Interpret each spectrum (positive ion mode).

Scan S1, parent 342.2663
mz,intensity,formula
88.0390,21,C3H6NO2+
93.0720,29,
106.0507,94,C3H8NO3+
107.0645,38,
121.1016,51,C9H13+
135.1136,16,
163.1445,27,
182.9480,7,
205.1315,36,
213.1385,22,
235.2044,30,C16H27O+ (loss of C3H9NO3)
237.2270,22,
240.2315,100,C15H30NO+ (loss of C4H6O3)
241.2310,51,
273.1799,21,
281.2412,11,
293.2126,20,C18H29O3+ (loss of CH7NO)
296.7423,23,
323.2601,27,
325.2928,28,
340.0428,10,
340.3778,16,
Assignment: Composition C19H36NO4+; not identified further. A better scan would help confirm this. Confidence 0.95. Observed at 5.6 min.

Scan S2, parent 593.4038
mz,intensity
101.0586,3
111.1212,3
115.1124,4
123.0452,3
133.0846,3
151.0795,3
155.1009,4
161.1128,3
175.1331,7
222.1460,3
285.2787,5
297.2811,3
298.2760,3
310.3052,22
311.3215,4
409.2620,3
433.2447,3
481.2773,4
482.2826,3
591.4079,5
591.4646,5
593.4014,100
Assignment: Tentative composition C34H57O8+. Observed at 8.7 min.

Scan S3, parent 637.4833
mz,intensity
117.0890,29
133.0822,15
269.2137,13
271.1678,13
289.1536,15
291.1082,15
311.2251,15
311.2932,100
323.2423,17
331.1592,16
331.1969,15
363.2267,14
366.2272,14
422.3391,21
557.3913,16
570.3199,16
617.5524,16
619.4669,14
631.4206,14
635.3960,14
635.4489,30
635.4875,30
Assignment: Tentative composition C34H69O10+. A better scan would help confirm this. Much of the strong signal is not assigned to this ion. Observed at 8.2 min.

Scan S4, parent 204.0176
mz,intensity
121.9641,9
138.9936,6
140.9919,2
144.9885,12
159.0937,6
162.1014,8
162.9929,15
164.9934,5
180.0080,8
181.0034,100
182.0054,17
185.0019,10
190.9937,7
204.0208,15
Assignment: Likely iron adduct ion: FeC5H12N2O3+. A better scan would help confirm this. Confidence 0.76. Observed at 9.9 min.

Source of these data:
Organism or sample type: Homo sapiens
Instrument: maXis
Preparation in this study: Skin swabs from face locations; LC-MS/MS on a maXis QTOF instrument.
Study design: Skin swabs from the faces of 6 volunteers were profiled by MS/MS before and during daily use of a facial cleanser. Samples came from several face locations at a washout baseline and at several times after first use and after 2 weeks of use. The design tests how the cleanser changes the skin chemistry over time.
Run details: treatment: Colgate facial cleanser; time: day 14, 88 hours after use; material: facial skin swab
Dataset: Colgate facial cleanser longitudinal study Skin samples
Keywords: Facial cleanser, skin, temporal
MassIVE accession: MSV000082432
